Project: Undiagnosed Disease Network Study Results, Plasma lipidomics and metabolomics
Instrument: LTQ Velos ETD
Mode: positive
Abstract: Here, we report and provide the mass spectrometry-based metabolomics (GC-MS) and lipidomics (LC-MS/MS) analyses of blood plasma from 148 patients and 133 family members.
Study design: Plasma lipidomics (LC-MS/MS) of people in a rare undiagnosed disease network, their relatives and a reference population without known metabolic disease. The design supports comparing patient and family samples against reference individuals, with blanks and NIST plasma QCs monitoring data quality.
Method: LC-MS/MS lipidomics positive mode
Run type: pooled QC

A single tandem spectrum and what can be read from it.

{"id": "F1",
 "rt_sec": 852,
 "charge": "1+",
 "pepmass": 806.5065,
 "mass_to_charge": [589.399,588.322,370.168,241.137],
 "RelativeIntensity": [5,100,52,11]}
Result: Likely formula C48H69N3O6 ([M+Na]+, ion C48H69N3NaO6+). Likely class: Benzene and substituted derivatives. This scan alone may not settle the call. Confidence 0.75.
Structure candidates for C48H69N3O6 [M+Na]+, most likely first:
- Irganox 3114, CC(C)(C)c1cc(Cn2c(=O)n(Cc3cc(C(C)(C)C)c(O)c(C(C)(C)C)c3)c(=O)n(Cc3cc(C(C)(C)C)c(O)c(C(C)(C)C)c3)c2=O)cc(C(C)(C)C)c1O: 0.30
- other: 0.70
